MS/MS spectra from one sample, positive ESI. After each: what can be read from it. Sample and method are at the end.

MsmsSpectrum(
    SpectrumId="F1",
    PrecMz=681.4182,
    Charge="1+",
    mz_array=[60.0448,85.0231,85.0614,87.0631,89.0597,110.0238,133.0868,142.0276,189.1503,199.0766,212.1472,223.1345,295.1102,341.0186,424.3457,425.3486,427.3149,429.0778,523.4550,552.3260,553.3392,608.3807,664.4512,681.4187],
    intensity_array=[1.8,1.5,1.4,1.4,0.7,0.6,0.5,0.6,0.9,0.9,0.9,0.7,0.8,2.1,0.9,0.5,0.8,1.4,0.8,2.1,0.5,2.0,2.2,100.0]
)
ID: Best ion formula, uncertain: C32H66KO12+. Another ion of the same compound would help confirm this. It comes off at 905 s.

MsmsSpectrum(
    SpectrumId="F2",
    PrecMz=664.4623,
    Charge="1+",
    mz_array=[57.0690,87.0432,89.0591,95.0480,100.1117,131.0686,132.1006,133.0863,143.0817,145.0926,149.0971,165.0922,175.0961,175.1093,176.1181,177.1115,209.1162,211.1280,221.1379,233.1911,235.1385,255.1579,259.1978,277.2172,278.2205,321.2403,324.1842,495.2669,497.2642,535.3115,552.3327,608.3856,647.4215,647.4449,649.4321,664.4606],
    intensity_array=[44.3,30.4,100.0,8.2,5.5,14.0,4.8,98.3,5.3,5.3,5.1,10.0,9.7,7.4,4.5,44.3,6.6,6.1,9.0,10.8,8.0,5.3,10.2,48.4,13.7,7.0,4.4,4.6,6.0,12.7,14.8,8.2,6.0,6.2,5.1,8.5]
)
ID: Low-mass fragments fit 143.0817 C6H11N2O2+, 133.0863 C6H13O3+, 100.1117 C6H14N+, 89.0591 C4H9O2+. Often a marker: 133.0863 (polyethylene glycol unit), 89.0591 (polyethylene glycol unit); isomers are possible. No formula scored well. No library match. It comes off at 908 s.

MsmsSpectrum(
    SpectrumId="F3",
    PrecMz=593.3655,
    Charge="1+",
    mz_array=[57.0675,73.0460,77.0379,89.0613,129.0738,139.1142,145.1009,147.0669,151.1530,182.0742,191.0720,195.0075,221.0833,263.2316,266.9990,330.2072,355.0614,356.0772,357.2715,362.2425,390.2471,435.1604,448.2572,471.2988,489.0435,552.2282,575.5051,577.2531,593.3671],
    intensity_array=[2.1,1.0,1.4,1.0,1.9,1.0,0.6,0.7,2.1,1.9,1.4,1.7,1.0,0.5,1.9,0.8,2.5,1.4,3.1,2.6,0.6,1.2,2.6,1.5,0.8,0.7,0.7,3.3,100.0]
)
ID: Low-mass fragments fit 145.1009 C11H13+, 77.0379 C6H5+. No formula scored well. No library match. It comes off at 908 s.

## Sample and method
Mass spectrometer: 6545 Q-TOF LC/MS
Run type: pooled QC
Title: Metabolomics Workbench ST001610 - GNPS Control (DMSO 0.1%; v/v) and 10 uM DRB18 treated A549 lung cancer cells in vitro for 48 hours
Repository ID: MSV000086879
